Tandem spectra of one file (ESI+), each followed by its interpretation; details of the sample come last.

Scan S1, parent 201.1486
123.117 / 100 = C9H15+
201.147 / 66 = C11H21O3+ precursor
81.070 / 43 = C6H9+
133.101 / 39 = C10H13+
187.133 / 29 = C10H19O3+
151.076 / 29
132.841 / 23
151.112 / 22 = C10H15O+
95.085 / 20 = C7H11+
109.101 / 20 = C8H13+
-> Likely formula C11H20O3 ([M+H]+, ion C11H21O3+). Confidence 0.87. Observed at 1667 s.

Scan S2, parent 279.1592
149.024 / 100 = C8H5O3+
279.157 / 19 = C16H23O4+ precursor
57.070 / 8 = C4H9+
95.086 / 7 = C7H11+
87.044 / 6 = C4H7O2+
54.018 / 4
81.919 / 4
-> Likely formula C16H22O4 ([M+H]+, ion C16H23O4+). Confidence 0.96. Observed at 1667 s.
Ranked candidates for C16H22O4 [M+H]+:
- Dibutyl phthalate, CCCCOC(=O)c1ccccc1C(=O)OCCCC (0.30)
- Diisobutyl phthalate, CC(C)COC(=O)c1ccccc1C(=O)OCC(C)C (0.07)
- other (0.63)

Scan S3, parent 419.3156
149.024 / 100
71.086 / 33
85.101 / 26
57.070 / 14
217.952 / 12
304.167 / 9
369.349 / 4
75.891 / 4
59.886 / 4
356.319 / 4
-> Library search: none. Candidate ion formulas, none certain: C26H43O4+ (score 0.81, explains 64%). The first would be C26H42O4 as [M+H]+. Under C26H43O4+: fragment formulas: 149.024 C8H5O3+, 85.101 C6H13+, 71.086 C5H11+, 57.070 C4H9+. Observed at 1668 s.

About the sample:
Listed for the study as a whole: Synechococcus, environmental samples
Mass spectrometer: Q Exactive HF
Preparation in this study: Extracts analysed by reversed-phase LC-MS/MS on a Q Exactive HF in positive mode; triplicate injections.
This injection: method: positive mode LC-MS/MS, Q Exactive HF; material: marine dissolved organic matter
Study: DOM Interlab-LCMS 2021 - Lab24
